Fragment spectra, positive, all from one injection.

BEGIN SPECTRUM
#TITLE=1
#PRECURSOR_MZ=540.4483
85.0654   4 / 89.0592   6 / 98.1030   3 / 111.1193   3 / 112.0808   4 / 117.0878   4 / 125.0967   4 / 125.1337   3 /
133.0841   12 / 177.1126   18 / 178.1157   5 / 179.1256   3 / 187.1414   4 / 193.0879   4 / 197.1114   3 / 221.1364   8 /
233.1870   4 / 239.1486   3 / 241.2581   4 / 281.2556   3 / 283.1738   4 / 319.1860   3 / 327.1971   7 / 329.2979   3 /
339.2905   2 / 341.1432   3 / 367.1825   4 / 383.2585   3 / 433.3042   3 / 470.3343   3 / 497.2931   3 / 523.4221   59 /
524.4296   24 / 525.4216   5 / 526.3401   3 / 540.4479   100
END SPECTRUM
C28H62NO8+; most likely C28H58O8 as [M+NH4]+. No structure assigned. A better scan would help confirm this. Retention 433 s.
Ranked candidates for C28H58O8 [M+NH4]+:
- 0.24 CCCCCCCCCCCCCCOCCOCCOCCOCCOCCOCCOCCO
- 0.76 other

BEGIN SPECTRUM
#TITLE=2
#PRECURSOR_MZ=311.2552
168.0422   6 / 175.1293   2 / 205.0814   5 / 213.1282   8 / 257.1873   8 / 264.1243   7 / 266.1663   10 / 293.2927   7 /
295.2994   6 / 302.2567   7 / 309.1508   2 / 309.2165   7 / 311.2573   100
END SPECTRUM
Tentative composition C19H35O3+. A better scan would help confirm this. Retention 419 s.

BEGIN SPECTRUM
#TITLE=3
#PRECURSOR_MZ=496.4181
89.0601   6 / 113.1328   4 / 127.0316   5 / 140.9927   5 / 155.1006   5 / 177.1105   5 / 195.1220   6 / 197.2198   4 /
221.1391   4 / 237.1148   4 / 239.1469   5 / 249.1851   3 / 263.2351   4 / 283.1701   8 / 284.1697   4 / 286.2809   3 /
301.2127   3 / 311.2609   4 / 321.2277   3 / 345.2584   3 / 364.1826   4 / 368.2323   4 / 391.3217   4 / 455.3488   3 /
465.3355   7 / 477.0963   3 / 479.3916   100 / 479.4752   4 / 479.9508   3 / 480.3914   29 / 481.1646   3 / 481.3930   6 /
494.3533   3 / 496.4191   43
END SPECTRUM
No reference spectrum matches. Tentative formulas, best first: C33H54NO2+ (score 0.23, explains 43%). Mass differences fit NH3 to 479.3916. Low-mass fragments fit 89.0601 C4H9O2+. Retention 434 s.

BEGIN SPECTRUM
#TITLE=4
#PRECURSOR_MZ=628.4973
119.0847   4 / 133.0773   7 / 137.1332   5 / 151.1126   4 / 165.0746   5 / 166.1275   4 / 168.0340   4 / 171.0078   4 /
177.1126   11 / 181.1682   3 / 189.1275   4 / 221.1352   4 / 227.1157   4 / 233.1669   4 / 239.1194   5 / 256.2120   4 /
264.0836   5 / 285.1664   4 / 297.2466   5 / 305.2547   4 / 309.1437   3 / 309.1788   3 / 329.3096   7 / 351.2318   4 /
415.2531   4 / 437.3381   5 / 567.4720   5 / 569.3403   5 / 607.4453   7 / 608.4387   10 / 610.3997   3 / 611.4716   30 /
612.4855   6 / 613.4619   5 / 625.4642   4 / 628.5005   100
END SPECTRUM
The ion is C32H70NO10+. A better scan would help confirm this. Retention 431 s.

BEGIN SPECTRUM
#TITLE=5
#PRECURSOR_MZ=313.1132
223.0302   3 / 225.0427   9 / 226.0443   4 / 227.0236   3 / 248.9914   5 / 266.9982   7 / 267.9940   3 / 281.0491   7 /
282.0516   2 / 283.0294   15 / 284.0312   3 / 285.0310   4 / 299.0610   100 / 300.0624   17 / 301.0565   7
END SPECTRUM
Likely siloxane background ion. Retention 425 s.

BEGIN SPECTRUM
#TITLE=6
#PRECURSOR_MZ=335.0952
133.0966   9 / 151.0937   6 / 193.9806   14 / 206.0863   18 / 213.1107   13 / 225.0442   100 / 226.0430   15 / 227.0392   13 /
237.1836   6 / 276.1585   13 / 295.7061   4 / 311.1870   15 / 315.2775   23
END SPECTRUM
Likely siloxane background ion. A better scan would help confirm this. Retention 426 s.

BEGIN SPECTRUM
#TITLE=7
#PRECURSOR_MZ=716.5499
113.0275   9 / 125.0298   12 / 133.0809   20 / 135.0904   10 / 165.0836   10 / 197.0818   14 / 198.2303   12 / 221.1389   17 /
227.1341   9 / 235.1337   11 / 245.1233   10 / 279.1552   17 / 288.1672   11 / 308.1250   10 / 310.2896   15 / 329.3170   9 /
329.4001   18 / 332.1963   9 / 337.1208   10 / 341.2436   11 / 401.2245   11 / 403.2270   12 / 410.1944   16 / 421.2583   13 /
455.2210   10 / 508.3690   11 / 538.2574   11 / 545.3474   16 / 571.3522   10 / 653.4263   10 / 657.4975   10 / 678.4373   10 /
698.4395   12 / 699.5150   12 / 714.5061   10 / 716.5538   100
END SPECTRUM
Tentative composition C36H78NO12+. A better scan would help confirm this. Much of the strong signal is not assigned to this ion. Retention 429 s.

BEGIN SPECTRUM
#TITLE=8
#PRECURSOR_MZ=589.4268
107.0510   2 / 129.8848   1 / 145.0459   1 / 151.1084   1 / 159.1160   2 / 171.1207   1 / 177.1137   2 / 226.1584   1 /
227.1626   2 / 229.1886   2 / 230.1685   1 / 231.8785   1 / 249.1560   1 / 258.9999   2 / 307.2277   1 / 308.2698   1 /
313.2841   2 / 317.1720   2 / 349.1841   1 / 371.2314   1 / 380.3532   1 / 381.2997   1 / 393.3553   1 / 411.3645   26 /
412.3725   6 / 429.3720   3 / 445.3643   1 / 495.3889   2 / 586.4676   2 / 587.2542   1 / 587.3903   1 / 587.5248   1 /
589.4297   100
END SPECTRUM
Tentative composition C30H62NaO9+. This ion alone may not settle the call. Retention 431 s.

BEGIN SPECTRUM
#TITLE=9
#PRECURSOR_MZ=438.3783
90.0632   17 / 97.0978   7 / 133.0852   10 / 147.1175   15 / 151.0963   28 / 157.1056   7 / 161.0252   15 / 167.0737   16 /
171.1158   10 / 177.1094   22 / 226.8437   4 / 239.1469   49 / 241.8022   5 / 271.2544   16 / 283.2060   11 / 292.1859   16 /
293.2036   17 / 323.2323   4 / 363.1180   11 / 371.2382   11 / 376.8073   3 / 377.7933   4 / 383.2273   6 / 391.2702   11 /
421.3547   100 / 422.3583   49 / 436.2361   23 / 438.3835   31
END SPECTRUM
Tentative composition C23H52NO6+. A better scan would help confirm this. Retention 416 s.

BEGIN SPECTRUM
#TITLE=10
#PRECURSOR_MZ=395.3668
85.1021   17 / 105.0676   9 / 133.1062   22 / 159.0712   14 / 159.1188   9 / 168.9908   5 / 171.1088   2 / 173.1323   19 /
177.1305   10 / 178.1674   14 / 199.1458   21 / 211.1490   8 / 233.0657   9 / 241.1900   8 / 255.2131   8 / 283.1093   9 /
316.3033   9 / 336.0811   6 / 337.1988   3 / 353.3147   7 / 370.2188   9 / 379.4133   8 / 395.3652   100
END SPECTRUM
The ion is C29H47+. A better scan would help confirm this. Retention 424 s.

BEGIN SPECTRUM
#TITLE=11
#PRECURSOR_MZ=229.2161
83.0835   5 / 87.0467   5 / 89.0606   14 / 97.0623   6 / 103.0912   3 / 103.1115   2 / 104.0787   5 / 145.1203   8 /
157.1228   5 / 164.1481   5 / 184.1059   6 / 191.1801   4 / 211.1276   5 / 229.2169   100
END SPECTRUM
C14H29O2+; most likely C14H28O2 as [M+H]+. No structure assigned. Retention 415 s.

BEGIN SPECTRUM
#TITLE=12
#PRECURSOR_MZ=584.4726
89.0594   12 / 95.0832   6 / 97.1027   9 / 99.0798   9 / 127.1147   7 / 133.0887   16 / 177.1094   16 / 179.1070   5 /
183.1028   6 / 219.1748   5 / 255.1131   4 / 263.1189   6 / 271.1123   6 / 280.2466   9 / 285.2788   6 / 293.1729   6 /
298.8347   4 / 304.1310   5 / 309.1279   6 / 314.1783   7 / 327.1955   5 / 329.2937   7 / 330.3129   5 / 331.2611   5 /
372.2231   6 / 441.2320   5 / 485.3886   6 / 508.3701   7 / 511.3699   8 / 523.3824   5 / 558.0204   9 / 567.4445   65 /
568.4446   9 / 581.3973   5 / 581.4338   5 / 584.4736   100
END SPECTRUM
Peaks explained: 568.4446 C29H62NO9+, 567.4445 C30H63O9+, 314.1783 C12H28NO8+, 183.1028 C10H15O3+, 99.0798 C6H11O+, 89.0594 C4H9O2+. Tentative composition C30H66NO9+. Retention 431 s.

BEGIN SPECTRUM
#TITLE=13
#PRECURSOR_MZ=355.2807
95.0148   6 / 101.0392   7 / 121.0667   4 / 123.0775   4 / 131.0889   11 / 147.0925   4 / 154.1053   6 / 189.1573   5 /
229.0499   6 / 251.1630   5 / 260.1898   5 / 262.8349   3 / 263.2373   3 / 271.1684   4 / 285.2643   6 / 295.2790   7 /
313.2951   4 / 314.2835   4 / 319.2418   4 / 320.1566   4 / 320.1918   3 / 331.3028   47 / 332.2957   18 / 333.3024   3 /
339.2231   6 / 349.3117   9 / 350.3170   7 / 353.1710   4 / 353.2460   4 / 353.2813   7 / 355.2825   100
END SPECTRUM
Tentative composition C19H40NaO4+. This ion alone may not settle the call. Retention 419 s.

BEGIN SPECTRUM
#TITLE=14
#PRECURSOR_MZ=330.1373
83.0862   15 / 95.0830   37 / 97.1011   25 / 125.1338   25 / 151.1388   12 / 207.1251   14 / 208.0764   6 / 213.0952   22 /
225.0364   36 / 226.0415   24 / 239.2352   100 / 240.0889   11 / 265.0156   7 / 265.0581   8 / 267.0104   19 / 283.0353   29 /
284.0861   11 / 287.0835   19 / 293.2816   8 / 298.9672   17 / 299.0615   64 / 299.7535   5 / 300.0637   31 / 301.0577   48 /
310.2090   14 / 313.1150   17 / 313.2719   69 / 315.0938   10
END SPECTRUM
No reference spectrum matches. No formula scored well. Low-mass fragments fit 97.1011 C7H13+, 83.0862 C6H11+. Retention 427 s.

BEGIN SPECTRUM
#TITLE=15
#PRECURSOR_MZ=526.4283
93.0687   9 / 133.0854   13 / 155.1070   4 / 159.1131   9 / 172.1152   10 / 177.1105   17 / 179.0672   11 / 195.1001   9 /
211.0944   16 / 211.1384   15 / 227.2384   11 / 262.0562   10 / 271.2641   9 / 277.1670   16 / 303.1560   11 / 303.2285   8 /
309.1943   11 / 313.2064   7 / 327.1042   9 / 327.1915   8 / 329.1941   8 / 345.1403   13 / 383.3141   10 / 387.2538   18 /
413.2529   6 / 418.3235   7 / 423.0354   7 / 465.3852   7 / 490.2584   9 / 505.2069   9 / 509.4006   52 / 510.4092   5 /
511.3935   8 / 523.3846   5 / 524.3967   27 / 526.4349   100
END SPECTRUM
Tentative composition C27H60NO8+. A better scan would help confirm this. Retention 415 s.

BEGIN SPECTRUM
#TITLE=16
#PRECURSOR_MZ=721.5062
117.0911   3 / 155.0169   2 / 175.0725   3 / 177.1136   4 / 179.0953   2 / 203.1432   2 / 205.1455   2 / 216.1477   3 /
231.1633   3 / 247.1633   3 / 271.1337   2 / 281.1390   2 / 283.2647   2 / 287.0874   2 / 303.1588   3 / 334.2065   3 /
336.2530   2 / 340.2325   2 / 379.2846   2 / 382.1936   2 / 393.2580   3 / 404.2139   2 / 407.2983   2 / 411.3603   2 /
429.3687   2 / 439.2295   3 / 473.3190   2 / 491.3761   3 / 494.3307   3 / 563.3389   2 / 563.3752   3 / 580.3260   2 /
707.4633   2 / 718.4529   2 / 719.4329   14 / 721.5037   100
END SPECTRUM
Tentative composition C36H74NaO12+. This ion alone may not settle the call. Retention 429 s.

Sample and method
Organism or sample type: Homo sapiens
MS platform: maXis
Preparation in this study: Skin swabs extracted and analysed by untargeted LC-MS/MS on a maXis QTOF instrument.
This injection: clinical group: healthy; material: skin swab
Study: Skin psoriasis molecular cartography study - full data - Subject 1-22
Tags: Skin, Psoriasis
MassIVE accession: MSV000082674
